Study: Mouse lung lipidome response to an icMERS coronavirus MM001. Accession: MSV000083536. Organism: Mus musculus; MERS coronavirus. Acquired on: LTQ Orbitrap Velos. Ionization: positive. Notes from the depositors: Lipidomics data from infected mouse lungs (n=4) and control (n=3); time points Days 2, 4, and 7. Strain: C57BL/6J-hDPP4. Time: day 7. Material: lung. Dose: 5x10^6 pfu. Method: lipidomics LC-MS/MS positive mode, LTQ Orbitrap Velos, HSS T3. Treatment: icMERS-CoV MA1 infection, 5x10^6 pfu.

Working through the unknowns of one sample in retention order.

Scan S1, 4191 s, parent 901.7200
93.0700|149 <C7H9+>,
95.0856|370 <C7H11+>,
109.1012|249 <C8H13+>,
121.1012|164 <C9H13+>,
337.2733|143,
575.5035|366,
597.4850|238,
621.4844|216,
645.4838|255 <C41H66NaO4+>,
901.7243|999 <C57H98NaO6+ (precursor)>
Assignment: Tentative composition C57H98NaO6+.

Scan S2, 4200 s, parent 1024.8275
91.0544|903 <C7H7+>,
93.0700|611 <C7H9+>,
95.0856|671 <C7H11+>,
105.0701|836 <C8H9+>,
119.0856|999 <C9H11+>,
121.1013|625 <C9H13+>,
131.0855|664 <C10H11+>,
133.1013|779 <C10H13+>,
203.1792|842 <C15H23+>,
703.5646|639 <C47H75O4+>
Assignment: Tentative composition C67H110NO6+.

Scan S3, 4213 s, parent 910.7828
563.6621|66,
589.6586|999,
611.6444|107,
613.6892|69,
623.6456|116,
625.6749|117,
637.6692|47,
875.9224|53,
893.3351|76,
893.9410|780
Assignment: The ion is C58H104NO6+. This scan alone may not settle the call.

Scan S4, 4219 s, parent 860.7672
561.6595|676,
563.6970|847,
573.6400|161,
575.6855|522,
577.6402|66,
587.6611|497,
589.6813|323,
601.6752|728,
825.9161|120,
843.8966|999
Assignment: The ion is C54H102NO6+. This scan alone may not settle the call.

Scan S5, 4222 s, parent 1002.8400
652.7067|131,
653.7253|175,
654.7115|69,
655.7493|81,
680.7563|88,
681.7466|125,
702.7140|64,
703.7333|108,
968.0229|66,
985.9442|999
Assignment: The ion is C65H112NO6+. This scan alone may not settle the call. Some main peaks are unassigned, so the spectrum may be mixed.

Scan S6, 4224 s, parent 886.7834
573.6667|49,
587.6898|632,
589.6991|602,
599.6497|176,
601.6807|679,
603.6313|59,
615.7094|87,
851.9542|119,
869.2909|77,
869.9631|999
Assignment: Tentative composition C56H104NO6+.

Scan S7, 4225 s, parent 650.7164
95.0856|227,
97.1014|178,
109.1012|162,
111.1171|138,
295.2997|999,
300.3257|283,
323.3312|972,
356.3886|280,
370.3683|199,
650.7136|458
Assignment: Fragments with one fitting formula: 111.1171 C8H15+, 109.1012 C8H13+, 97.1014 C7H13+, 95.0856 C7H11+. Ranked ion formulas (unconfirmed): C44H92NO+ 0.35.

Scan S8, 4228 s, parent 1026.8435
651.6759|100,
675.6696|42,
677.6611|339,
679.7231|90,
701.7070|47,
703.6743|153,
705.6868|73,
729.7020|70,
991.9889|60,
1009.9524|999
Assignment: The ion is C67H112NO6+. This scan alone may not settle the call. Some main peaks are unassigned, so the spectrum may be mixed.

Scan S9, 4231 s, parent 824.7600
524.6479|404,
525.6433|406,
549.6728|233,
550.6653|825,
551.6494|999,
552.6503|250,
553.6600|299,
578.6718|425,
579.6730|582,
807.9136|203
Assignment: Tentative composition C51H100NO6+. What was isolated is the M+2 isotope of that ion.

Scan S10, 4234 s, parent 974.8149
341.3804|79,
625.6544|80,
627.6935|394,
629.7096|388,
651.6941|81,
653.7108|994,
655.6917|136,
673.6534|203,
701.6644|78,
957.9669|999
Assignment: Tentative composition C63H108NO6+.

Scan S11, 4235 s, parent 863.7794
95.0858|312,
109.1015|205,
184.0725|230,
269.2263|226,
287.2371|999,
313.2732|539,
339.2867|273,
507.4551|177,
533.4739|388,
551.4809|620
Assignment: Fragments with one fitting formula: 109.1015 C8H13+, 95.0858 C7H11+.

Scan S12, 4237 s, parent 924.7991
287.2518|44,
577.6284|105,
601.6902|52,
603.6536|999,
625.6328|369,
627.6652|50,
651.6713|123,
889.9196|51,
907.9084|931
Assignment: Tentative composition C59H106NO6+. This scan alone may not settle the call.

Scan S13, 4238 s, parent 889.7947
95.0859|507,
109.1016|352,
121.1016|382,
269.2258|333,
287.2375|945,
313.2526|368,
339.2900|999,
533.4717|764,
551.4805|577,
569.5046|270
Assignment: Fragments with one fitting formula: 121.1016 C9H13+, 109.1016 C8H13+, 95.0859 C7H11+.

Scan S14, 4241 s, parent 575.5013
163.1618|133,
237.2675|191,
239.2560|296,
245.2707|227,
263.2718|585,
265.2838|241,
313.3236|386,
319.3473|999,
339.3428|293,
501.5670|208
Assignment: The ion is C37H67O4+. This scan alone may not settle the call.

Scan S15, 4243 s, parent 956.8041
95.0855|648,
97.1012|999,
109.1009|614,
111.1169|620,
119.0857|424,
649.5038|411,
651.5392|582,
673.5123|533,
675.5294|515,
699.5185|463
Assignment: Fragments with one fitting formula: 119.0857 C9H11+, 111.1169 C8H15+, 109.1009 C8H13+, 97.1012 C7H13+, 95.0855 C7H11+.

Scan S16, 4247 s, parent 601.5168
93.0701|298 <C7H9+>,
95.0857|999 <C7H11+>,
97.1013|273 <C7H13+>,
107.0857|268 <C8H11+>,
109.1013|597 <C8H13+>,
121.1013|461 <C9H13+>,
123.1169|300 <C9H15+>,
133.1013|137 <C10H13+>,
135.1169|378 <C10H15+>,
149.1326|189 <C11H17+>
Assignment: Tentative composition C39H69O4+.

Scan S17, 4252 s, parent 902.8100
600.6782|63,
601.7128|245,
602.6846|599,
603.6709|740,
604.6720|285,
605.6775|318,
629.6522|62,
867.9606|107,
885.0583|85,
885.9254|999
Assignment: Tentative composition C57H108NO6+. This scan alone may not settle the call.

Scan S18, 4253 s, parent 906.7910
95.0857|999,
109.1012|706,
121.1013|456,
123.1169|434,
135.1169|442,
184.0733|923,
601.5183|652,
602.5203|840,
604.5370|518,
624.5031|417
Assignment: Fragments with one fitting formula: 135.1169 C10H15+, 123.1169 C9H15+, 121.1013 C9H13+, 109.1012 C8H13+, 95.0857 C7H11+.

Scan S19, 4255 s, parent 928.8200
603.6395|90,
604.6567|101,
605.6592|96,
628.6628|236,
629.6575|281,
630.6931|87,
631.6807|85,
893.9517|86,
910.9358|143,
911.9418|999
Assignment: Tentative composition C59H108NO6+. What was isolated is the M+2 isotope of that ion.

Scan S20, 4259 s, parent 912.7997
287.2914|65,
565.6797|42,
591.6693|999,
613.6785|119,
625.6555|168 <C44H83N+•>,
639.7184|59,
895.3033|59,
895.9503|552
Assignment: Tentative composition C58H106NO6+.

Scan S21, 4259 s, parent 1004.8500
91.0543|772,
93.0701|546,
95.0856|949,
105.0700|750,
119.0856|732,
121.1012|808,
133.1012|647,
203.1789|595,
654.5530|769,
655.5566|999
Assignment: Fragments with one fitting formula: 133.1012 C10H13+, 121.1012 C9H13+, 119.0856 C9H11+, 105.0700 C8H9+, 95.0856 C7H11+, 93.0701 C7H9+, 91.0543 C7H7+. Commonly read as 91.0543 (benzyl or tropylium), though other structures fit.

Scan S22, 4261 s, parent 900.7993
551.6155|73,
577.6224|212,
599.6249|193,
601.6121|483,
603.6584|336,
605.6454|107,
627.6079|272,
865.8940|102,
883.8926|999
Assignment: Tentative composition C57H106NO6+. Some main peaks are unassigned, so the spectrum may be mixed.

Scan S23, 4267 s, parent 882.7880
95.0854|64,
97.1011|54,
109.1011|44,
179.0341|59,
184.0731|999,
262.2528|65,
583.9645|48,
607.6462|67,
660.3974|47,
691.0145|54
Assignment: Fragments with one fitting formula: 97.1011 C7H13+, 95.0854 C7H11+.

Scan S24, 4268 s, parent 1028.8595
91.0543|999 <C7H7+>,
93.0700|699 <C7H9+>,
95.0856|832 <C7H11+>,
105.0699|738 <C8H9+>,
107.0856|464 <C8H11+>,
117.0699|469 <C9H9+>,
119.0855|724 <C9H11+>,
121.1012|598 <C9H13+>,
131.0855|709 <C10H11+>,
133.1012|597 <C10H13+>
Assignment: Tentative composition C67H114NO6+.

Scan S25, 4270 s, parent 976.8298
341.3935|75,
627.6836|198 <C45H87+>,
629.7313|97,
631.7031|238,
653.7340|75,
655.7075|999 <C47H91+>,
657.7053|84,
675.6837|283 <C49H87+>,
941.9658|65,
959.9559|929
Assignment: Tentative composition C63H110NO6+.

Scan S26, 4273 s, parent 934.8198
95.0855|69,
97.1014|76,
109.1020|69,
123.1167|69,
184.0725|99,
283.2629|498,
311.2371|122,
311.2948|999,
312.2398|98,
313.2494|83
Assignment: Fragments with one fitting formula: 123.1167 C9H15+, 109.1020 C8H13+, 97.1014 C7H13+, 95.0855 C7H11+.

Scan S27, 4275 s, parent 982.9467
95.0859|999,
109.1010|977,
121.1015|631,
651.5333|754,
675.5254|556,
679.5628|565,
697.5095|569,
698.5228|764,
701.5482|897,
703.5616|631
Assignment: Fragments with one fitting formula: 121.1015 C9H13+, 109.1010 C8H13+, 95.0859 C7H11+.

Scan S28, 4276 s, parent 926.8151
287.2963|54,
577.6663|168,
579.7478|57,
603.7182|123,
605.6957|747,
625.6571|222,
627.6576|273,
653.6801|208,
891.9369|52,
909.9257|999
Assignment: Tentative composition C59H108NO6+.

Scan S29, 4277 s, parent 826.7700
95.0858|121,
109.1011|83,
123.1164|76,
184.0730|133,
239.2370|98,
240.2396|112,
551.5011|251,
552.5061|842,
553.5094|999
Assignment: Fragments with one fitting formula: 109.1011 C8H13+, 95.0858 C7H11+.

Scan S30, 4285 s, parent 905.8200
95.0855|999 <C7H11+>,
96.0890|416,
97.1012|454 <C7H13+>,
109.1012|689 <C8H13+>,
121.1013|499 <C9H13+>,
135.1166|509 <C10H15+>,
266.2560|344,
604.5377|424,
605.5405|689 <C38H71NO4+•>,
606.5435|642 <C38H72NO4+>
Assignment: Tentative composition C56H109N2O6+. This ion alone may not settle the call.
